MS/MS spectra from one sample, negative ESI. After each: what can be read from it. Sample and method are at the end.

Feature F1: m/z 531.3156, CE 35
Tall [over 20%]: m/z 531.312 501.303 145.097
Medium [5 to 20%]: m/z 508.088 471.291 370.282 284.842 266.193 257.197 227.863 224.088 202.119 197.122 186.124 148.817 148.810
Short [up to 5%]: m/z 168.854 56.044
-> Ion formula C23H43N6O8-; adduct and structure open. This scan alone may not settle the call. Estimated probability 0.98. Retention time: 5.0 min.

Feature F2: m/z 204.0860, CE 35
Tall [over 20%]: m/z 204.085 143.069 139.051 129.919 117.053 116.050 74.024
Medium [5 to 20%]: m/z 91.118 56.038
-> Ion formula C11H11N2O2-; adduct and structure open. What was isolated is the M+1 isotope of that ion. Retention time: 5.5 min.

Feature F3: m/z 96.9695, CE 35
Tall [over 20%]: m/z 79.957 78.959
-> Ion formula H2O4P-; adduct and structure open. Possibly formed in the source. The spectrum may be mixed. Retention time: 5.6 min.

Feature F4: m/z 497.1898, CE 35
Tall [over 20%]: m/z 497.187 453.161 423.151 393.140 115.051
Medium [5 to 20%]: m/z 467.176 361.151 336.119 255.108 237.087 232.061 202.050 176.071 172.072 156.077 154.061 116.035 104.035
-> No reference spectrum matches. Ranked ion formulas (unconfirmed): C21H29N4O10-, score 0.51. The first would be C21H30N4O10 as [M-H]-. Neutral losses: CH2O to 467.176. Retention time: 5.7 min.

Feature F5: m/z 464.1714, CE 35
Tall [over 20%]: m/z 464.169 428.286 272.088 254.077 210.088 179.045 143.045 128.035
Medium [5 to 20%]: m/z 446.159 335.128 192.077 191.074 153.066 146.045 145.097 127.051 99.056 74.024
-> Ion C18H30N3O9S-, likely [M-H]- of C18H31N3O9S; structure open. Likely class: Carboxylic acids and derivatives. Estimated probability 0.90. Retention time: 5.8 min.

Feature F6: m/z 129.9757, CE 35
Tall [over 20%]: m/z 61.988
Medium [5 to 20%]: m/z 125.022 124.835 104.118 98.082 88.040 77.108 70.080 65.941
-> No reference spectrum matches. Formula: undetermined. The spectrum may be mixed. Retention time: 5.8 min.

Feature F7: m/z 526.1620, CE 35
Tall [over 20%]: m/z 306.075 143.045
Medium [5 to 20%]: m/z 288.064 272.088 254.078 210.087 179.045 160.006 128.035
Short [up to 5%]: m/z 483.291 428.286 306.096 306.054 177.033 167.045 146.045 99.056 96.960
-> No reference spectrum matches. Ranked ion formulas (unconfirmed): C29H24N3O7-, score 0.30. Retention time: 5.8 min.

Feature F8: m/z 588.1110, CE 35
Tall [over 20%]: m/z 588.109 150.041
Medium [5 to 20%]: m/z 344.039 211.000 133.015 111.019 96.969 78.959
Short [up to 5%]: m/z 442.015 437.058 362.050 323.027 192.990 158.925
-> Peaks explained: 323.027 C9H12N2O9P-, 211.000 C5H8O7P-, 150.041 C5H4N5O-, 111.019 C4H3N2O2-, 96.969 H2O4P-, 78.959 O3P-. Ion C19H23N7O13P-, likely [M-H]- of C19H24N7O13P; structure open. Likely class: Purine nucleotides. Estimated probability 0.79. Retention time: 6.0 min.
Structure candidates for C19H24N7O13P [M-H]-, most likely first: Nc1nc2c(ncn2C2OC(CO)C(OP(=O)(O)OCC3OC(n4ccc(=O)[nH]c4=O)C(O)C3O)C2O)c(=O)[nH]1 0.30; Nc1nc2c(ncn2C2OC(COP(=O)(O)OC3C(CO)OC(n4ccc(=O)[nH]c4=O)C3O)C(O)C2O)c(=O)[nH]1 0.09; N=c1nc(O)c2ncn(C3OC(COP(=O)(O)OC4C(O)C(CO)OC4n4ccc(O)nc4=O)C(O)C3O)c2[nH]1 0.07; other 0.54

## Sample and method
Organism: Homo sapiens
Mass spectrometer: Thermo Fusion Tribrid Orbitrap
Material: colon biopsy
Clinical group: ulcerative colitis
Treatment: after FMT-AID
Run details: factor: Post-FMT; sample source: Biopsy; chromatography: Reversed phase; ACQUITY UPLC CSH C18 (100 x 1 mm, 1.7 um)
Data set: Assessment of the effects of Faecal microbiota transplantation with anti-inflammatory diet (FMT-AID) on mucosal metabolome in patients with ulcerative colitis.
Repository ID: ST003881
